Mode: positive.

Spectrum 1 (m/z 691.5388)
86.0973	20
184.0727	1000 "C5H15NO4P+"
185.0781	23
419.3002	24
437.3117	103 "C21H46N2O5P+"
673.5242	44 "C37H74N2O6P+ (loss of H2O)"
Interpretation: Probably SM 32:1;O3, C37H75N2O7P, as [M+H]+. Confidence 0.71.

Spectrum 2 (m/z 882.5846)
86.0969	58 "C5H12N+"
146.9821	5
184.0737	60 "C5H15NO4P+"
359.2164	7
576.4477	5
651.4663	5
699.5154	83
700.4769	6
700.5188	17
823.5081	179 "C45H76O11P+ (loss of C3H9N)"
824.5143	21
850.5071	12
864.5703	31 "C48H83NO10P+ (loss of H2O)"
865.5710	6
882.5805	1000 "C48H85NO11P+ precursor"
Interpretation: Ion formula probably C48H85NO11P+. Confidence 0.56.

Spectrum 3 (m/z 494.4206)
55.0551	206 "C4H7+"
57.0694	90 "C4H9+"
81.0698	164 "C6H9+"
83.0852	122 "C6H11+"
95.0856	193 "C7H11+"
104.1080	108
107.0866	98
108.0890	87
119.0840	190
123.1174	140 "C9H15+"
125.0962	96 "C8H13O+"
131.0855	121 "C10H11+"
135.1178	149
137.0950	93 "C9H13O+"
137.1317	115 "C10H17+"
147.1166	110 "C11H15+"
151.1459	243
157.0991	127
161.1301	168
175.1103	86
177.1632	96 "C13H21+"
184.0718	195 "C9H12O4+•"
195.1375	88 "C12H19O2+"
209.1514	115
231.1358	106
245.1544	119
245.2269	86
333.2765	111
351.2514	114 "C21H35O4+"
417.3725	439 "C28H49O2+ (loss of C2H7NO2)"
423.3652	133
431.3885	181 "C29H51O2+ (loss of CH5NO2)"
441.3701	1000 "C30H49O2+ (loss of 2 H2O + NH3)"
459.3804	681 "C30H51O3+ (loss of H2O + NH3)"
476.3856	151 "C30H52O4+•"
477.3959	379
Interpretation: Ion formula probably C30H56NO4+. Confidence 0.61.

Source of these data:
Source: Homo sapiens
Mass spectrometer: 6545 Q-TOF LC/MS
Study: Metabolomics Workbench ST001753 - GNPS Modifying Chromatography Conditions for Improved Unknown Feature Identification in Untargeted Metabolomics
